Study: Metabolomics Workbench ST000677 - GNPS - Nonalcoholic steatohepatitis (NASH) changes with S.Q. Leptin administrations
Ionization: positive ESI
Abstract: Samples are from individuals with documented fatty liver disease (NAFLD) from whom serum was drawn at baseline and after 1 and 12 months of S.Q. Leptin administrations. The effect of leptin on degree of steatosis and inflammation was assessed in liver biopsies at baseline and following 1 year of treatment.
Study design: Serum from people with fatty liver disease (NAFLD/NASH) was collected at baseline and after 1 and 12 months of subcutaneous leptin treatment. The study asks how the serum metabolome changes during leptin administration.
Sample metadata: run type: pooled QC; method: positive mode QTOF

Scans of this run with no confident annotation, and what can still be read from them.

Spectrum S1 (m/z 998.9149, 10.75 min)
998.9022, Intensität 1000 [precursor]
88.1123, Intensität 113
687.6301, Intensität 27 [C45H83O4+]
897.7829, Intensität 20
995.7182, Intensität 20
371.1084, Intensität 10
980.9228, Intensität 6
350.3238, Intensität 6
Assignment: Tentative composition C64H120NO6+. Estimated probability 0.72.

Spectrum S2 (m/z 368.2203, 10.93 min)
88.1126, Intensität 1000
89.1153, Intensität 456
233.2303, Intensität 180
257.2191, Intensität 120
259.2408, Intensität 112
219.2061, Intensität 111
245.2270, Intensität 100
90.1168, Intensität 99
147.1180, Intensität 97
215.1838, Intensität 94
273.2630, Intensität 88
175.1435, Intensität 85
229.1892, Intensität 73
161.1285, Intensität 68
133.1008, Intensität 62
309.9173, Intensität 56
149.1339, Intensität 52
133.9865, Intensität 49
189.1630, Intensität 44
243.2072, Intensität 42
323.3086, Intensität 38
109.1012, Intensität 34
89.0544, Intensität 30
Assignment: Low-mass fragments fit 133.1008 C10H13+, 88.1126 C5H14N+.

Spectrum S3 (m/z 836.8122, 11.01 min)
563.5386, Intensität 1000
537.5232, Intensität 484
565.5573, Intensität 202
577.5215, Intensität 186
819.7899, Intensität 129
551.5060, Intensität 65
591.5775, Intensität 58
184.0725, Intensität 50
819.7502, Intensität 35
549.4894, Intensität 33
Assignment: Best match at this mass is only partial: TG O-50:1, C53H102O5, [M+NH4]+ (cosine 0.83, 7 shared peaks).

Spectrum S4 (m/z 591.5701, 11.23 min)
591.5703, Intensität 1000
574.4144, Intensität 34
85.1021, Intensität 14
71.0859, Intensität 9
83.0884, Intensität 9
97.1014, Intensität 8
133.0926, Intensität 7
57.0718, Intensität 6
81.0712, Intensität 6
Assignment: Low-mass fragments fit 97.1014 C7H13+, 71.0859 C5H11+.

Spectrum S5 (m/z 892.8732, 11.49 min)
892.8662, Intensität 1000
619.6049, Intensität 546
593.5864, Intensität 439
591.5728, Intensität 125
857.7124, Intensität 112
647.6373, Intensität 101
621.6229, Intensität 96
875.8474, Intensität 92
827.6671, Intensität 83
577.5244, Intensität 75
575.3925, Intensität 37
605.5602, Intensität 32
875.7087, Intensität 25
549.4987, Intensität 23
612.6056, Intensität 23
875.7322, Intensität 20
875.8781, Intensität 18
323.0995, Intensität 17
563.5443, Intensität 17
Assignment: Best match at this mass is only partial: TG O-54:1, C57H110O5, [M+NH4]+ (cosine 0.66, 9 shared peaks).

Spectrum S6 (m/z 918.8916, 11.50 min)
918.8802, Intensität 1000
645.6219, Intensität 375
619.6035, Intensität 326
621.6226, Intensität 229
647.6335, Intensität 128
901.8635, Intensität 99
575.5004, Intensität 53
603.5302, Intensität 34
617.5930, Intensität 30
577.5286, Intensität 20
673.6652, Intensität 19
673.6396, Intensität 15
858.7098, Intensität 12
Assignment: The ion is C59H116NO5+. A better scan would help confirm this.

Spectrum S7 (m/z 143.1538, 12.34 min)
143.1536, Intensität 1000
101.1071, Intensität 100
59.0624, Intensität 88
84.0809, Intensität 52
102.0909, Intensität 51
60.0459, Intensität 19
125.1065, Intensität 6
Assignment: Ion C8H19N2+, likely [M+H]+ of C8H18N2; structure open.
